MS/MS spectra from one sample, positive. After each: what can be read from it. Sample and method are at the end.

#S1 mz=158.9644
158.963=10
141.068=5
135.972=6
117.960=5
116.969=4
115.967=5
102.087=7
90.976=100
Reads as inorganic or metal-containing ion. Retention 13.8 min.

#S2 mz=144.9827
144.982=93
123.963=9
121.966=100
Reads as inorganic or metal-containing ion. Retention 13.9 min.

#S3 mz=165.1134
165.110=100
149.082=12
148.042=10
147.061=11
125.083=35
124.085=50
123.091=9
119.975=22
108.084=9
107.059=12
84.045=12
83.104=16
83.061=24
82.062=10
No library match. No formula scored well. Low-mass fragments fit 83.061 C4H7N2+. Retention 14.0 min.

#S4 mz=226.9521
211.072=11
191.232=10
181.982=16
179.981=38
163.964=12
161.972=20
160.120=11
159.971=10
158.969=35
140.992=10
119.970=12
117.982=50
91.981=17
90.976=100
Reads as inorganic or metal-containing ion. A better scan would help confirm this. Retention 14.0 min.

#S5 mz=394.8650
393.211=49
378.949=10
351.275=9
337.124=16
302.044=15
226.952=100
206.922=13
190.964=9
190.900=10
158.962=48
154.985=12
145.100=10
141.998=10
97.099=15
Reads as inorganic or metal-containing ion. A better scan would help confirm this. Retention 14.1 min.

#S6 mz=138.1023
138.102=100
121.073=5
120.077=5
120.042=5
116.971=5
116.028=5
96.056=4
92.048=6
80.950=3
Ion C7H12N3+, likely [M+H]+ of C7H11N3; structure open. Retention 14.1 min.

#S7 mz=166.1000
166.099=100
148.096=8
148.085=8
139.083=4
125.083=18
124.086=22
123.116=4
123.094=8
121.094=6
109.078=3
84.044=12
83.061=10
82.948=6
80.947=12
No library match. No formula scored well. Mass differences fit HNCO to 123.094. Low-mass fragments fit 83.061 C4H7N2+. Retention 14.1 min.

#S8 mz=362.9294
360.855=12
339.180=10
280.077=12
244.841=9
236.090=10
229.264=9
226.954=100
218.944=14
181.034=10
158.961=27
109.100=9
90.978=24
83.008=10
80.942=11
Reads as inorganic or metal-containing ion. A better scan would help confirm this. Retention 14.1 min.

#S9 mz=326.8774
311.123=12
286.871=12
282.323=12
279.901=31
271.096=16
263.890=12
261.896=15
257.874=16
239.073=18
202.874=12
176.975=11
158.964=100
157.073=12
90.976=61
Reads as inorganic or metal-containing ion. A better scan would help confirm this. Retention 14.2 min.

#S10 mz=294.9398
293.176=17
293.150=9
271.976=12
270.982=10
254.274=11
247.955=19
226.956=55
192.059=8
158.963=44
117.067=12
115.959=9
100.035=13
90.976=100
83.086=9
Reads as inorganic or metal-containing ion. Retention 14.2 min.

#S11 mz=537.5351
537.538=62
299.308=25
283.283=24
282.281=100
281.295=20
Tentatively N-[2-(hexadecanoylamino)ethyl]hexadecanamide, CCCCCCCCCCCCCCCC(=O)NCCNC(=O)CCCCCCCCCCCCCCC or a related isomer (C34H68N2O2, [M+H]+). Class: Fatty Acyls. A better scan would help confirm this. Retention 14.2 min.
Candidates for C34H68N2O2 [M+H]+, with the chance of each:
- N-[2-(hexadecanoylamino)ethyl]hexadecanamide, CCCCCCCCCCCCCCCC(=O)NCCNC(=O)CCCCCCCCCCCCCCC 60%
- other 40%
Peak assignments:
- 537.538 precursor
- 299.308 C18H39N2O+
- 282.281 C18H36NO+
- 281.295 C18H37N2+

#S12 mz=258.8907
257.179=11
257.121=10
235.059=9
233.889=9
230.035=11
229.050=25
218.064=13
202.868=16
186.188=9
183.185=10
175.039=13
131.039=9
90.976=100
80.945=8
Reads as salt cluster ion (CH5O4Cl2Na3K+). A better scan would help confirm this. Retention 14.3 min.

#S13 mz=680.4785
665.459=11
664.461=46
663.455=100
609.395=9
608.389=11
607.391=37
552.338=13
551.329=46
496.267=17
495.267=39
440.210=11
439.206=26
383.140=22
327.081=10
Likely Tris(2,4-di-tert-butylphenyl)phosphate, CC(C)(C)c1ccc(OP(=O)(Oc2ccc(C(C)(C)C)cc2C(C)(C)C)Oc2ccc(C(C)(C)C)cc2C(C)(C)C)c(C(C)(C)C)c1 (C42H63O4P, [M+NH4]+). Class: Organic phosphoric acids and derivatives. Retention 14.3 min.
Candidates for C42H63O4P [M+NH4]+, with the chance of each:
- Tris(2,4-di-tert-butylphenyl)phosphate, CC(C)(C)c1ccc(OP(=O)(Oc2ccc(C(C)(C)C)cc2C(C)(C)C)Oc2ccc(C(C)(C)C)cc2C(C)(C)C)c(C(C)(C)C)c1 82%
- other 18%
Peak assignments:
- 663.455 C42H64O4P+ loss of NH3
- 608.389 C37H55NO4P+ loss of C5H12
- 607.391 C38H56O4P+ loss of C4H11N
- 551.329 C34H48O4P+
- 495.267 C30H40O4P+
- 439.206 C26H32O4P+
- 383.140 C22H24O4P+

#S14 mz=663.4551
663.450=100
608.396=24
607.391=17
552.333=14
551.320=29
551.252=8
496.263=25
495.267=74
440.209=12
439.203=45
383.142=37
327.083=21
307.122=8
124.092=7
Likely Tris(2,4-di-tert-butylphenyl)phosphate, CC(C)(C)c1ccc(OP(=O)(Oc2ccc(C(C)(C)C)cc2C(C)(C)C)Oc2ccc(C(C)(C)C)cc2C(C)(C)C)c(C(C)(C)C)c1 (C42H63O4P, [M+H]+). Class: Organic phosphoric acids and derivatives. Retention 14.3 min.
Candidates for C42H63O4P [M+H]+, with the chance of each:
- Tris(2,4-di-tert-butylphenyl)phosphate, CC(C)(C)c1ccc(OP(=O)(Oc2ccc(C(C)(C)C)cc2C(C)(C)C)Oc2ccc(C(C)(C)C)cc2C(C)(C)C)c(C(C)(C)C)c1 79%
- other 21%
Peak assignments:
- 663.450 precursor
- 607.391 C38H56O4P+ loss of C4H8
- 495.267 C30H40O4P+
- 439.203 C26H32O4P+
- 383.142 C22H24O4P+

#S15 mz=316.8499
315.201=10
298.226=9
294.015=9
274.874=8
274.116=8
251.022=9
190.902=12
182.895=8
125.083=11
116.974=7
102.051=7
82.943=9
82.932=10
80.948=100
Reads as inorganic or metal-containing ion. A better scan would help confirm this. Retention 14.4 min.

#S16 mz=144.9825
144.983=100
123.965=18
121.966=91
Reads as inorganic or metal-containing ion. Retention 14.4 min.

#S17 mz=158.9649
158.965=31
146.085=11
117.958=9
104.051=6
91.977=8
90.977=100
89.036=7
Reads as salt cluster ion (C2H2O4Na3+). A better scan would help confirm this. Retention 14.4 min.

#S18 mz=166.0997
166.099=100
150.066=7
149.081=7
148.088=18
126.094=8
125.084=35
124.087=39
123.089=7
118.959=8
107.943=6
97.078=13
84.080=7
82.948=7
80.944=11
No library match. No formula scored well. Retention 14.4 min.

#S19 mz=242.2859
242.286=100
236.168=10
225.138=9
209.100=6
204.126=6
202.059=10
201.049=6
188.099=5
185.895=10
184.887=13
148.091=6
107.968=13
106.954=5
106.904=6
Best ion formula, uncertain: C16H36N+. A better scan would help confirm this. Retention 14.5 min.

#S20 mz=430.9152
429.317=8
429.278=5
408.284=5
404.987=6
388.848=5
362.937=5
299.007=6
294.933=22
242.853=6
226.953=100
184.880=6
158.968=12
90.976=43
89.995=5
Reads as inorganic or metal-containing ion. Retention 14.5 min.

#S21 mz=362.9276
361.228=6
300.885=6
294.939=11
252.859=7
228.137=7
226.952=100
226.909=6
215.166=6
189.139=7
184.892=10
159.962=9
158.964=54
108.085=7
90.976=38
Reads as inorganic or metal-containing ion. A better scan would help confirm this. Retention 14.6 min.

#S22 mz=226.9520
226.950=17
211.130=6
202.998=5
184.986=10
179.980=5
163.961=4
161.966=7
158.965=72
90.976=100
Reads as inorganic or metal-containing ion. Retention 14.6 min.

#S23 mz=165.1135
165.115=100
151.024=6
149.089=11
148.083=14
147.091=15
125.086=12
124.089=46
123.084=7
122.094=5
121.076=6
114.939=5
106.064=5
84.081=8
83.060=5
Best ion formula, uncertain: C8H13N4+. Retention 14.6 min.

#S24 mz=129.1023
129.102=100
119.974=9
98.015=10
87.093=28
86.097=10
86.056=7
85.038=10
Ion C6H13N2O+, likely [M+H]+ of C6H12N2O; structure open. Retention 14.6 min.
Candidates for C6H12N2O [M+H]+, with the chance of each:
- 1-Acetylpiperazine, CC(=O)N1CCNCC1 21%
- other 79%
Peak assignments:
- 129.102 precursor
- 87.093 C4H11N2+ loss of C2H2O
- 86.097 C5H12N+ loss of HNCO
- 85.038 C3H5N2O+ loss of C3H8

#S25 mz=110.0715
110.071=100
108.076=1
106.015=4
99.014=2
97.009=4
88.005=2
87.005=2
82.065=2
Ion C5H8N3+, likely [M+H]+ of C5H7N3; structure open. Retention 14.6 min.

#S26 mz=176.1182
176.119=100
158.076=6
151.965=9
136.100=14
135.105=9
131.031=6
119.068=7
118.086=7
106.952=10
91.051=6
Best ion formula, uncertain: C10H14N3+. A better scan would help confirm this. Retention 14.6 min.

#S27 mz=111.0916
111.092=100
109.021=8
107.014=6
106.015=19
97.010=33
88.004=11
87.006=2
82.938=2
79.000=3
Best ion formula, uncertain: C6H11N2+. A better scan would help confirm this. Retention 14.6 min.

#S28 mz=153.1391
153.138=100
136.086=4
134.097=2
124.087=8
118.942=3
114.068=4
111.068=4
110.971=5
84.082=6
Best ion formula, uncertain: C9H17N2+. A better scan would help confirm this. Retention 14.6 min.

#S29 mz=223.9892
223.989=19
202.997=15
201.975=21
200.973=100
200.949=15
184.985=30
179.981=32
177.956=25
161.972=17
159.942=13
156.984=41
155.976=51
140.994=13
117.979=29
Reads as inorganic or metal-containing ion. Retention 14.6 min.

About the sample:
Organism: Citrus sinensis
Instrument: maXis 4G
Preparation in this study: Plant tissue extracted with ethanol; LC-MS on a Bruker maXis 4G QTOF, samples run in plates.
This injection: strain: Hamlin; material: Leaf; genotype: rootstock: Swingle; hlb disease rating: 3
Title: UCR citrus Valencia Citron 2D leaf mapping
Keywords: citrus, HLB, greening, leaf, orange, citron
